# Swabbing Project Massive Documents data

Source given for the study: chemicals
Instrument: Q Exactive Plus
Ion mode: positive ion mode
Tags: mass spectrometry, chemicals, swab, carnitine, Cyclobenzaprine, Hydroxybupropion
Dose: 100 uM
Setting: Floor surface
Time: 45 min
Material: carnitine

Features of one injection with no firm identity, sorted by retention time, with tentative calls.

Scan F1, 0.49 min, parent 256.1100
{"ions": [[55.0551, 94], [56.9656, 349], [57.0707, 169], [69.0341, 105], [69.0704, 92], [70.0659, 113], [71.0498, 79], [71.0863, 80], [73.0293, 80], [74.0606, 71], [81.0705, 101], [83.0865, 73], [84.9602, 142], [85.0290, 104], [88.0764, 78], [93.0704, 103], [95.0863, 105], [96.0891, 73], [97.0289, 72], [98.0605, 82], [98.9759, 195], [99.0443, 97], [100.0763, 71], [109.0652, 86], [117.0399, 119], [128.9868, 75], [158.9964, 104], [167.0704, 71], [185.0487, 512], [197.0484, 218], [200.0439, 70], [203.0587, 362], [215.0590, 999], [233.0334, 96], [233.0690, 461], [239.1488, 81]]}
Best ion formula, uncertain: C14H14N3O2+. This spectrum alone may not be enough to confirm it.

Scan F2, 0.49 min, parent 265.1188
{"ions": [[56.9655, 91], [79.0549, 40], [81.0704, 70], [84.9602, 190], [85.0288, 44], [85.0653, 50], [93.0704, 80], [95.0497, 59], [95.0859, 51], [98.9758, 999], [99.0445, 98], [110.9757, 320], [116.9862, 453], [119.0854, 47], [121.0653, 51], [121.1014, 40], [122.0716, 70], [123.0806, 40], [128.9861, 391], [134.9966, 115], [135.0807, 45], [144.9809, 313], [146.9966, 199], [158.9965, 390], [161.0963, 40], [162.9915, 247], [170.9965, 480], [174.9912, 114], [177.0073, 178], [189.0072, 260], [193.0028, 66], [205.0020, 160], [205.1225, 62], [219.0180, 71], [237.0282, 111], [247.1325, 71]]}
Reads as calcium adduct ion (CaC7H21N4O4+). (p = 0.87)

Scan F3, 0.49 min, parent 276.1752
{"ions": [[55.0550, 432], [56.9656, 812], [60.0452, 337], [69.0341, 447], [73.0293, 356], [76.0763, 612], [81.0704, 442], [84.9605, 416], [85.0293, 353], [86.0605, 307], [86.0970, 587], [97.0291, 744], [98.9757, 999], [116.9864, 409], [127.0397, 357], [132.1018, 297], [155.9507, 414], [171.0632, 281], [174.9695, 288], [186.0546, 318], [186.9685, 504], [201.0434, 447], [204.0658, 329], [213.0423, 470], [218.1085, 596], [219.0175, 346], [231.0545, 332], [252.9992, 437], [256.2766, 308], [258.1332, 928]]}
Likely inorganic or metal-containing ion. A better scan would help confirm this. (p = 0.78)

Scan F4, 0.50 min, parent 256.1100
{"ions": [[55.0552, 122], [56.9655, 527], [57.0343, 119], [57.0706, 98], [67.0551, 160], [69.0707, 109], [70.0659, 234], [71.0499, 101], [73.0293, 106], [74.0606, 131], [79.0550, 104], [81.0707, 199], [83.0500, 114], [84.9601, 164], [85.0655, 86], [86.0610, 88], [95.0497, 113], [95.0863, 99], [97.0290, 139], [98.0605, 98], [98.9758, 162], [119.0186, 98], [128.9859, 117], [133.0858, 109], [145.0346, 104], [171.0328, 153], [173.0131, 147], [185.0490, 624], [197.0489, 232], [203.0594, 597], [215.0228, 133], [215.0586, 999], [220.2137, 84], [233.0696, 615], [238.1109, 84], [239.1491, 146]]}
By mass alone: 97.0290 C5H5O2+, 95.0863 C7H11+, 86.0610 C4H8NO+, 85.0655 C5H9O+, 83.0500 C5H7O+, 81.0707 C6H9+, 79.0550 C6H7+, 74.0606 C3H8NO+, 73.0293 C3H5O2+, 71.0499 C4H7O+, 70.0659 C4H8N+, 69.0707 C5H9+, 67.0551 C5H7+, 57.0706 C4H9+, 57.0343 C3H5O+, 55.0552 C4H7+. Often a marker: 70.0659 (proline immonium); isomers are possible. No formula scored well. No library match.

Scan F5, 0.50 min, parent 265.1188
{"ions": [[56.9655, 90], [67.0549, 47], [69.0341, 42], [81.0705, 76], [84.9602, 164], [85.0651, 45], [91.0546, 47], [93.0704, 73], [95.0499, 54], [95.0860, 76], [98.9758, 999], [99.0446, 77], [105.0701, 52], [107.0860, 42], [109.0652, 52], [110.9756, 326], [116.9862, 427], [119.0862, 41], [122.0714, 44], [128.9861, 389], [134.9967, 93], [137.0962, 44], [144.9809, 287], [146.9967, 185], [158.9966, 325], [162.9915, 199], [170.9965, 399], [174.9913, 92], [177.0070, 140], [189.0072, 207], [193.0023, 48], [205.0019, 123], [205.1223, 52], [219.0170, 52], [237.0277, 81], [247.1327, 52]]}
Reads as calcium adduct ion (CaC7H21N4O4+). (p = 0.87)

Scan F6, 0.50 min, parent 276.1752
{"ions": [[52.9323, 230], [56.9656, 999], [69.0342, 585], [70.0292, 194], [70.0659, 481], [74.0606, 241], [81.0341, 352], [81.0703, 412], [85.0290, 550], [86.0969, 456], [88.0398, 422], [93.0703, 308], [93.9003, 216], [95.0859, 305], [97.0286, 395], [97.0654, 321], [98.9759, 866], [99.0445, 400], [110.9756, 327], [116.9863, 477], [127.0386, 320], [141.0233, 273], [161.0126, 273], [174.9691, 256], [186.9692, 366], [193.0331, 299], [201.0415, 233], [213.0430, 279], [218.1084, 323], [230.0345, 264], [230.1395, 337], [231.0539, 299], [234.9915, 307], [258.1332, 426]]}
Likely inorganic or metal-containing ion. A better scan would help confirm this. (p = 0.78)

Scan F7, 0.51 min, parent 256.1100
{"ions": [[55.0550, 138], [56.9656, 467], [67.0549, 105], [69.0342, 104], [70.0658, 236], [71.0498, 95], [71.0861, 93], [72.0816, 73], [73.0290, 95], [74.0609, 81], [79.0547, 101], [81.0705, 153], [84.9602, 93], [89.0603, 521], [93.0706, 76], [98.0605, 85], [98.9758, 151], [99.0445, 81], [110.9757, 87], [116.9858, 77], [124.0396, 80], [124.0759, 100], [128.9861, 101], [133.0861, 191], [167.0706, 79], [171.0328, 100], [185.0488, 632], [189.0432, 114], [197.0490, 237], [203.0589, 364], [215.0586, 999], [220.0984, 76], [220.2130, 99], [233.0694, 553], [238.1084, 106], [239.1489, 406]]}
By mass alone: 93.0706 C7H9+, 89.0603 C4H9O2+, 81.0705 C6H9+, 79.0547 C6H7+, 74.0609 C3H8NO+, 73.0290 C3H5O2+, 72.0816 C4H10N+, 71.0861 C5H11+, 71.0498 C4H7O+, 70.0658 C4H8N+, 69.0342 C4H5O+, 67.0549 C5H7+, 55.0550 C4H7+. Often a marker: 89.0603 (polyethylene glycol unit), 70.0658 (proline immonium); isomers are possible. No formula scored well. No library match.

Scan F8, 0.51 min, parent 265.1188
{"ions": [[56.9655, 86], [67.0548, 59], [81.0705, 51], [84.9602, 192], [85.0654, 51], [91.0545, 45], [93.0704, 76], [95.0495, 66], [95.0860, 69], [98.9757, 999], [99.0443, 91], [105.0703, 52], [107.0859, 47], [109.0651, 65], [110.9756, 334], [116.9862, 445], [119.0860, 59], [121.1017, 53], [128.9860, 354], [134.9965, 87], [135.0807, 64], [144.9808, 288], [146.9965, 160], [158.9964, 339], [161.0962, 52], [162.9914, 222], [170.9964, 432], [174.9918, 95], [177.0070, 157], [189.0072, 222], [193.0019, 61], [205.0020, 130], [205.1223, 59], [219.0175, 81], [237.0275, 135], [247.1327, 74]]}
Reads as calcium adduct ion (CaC7H21N4O4+). (p = 0.87)
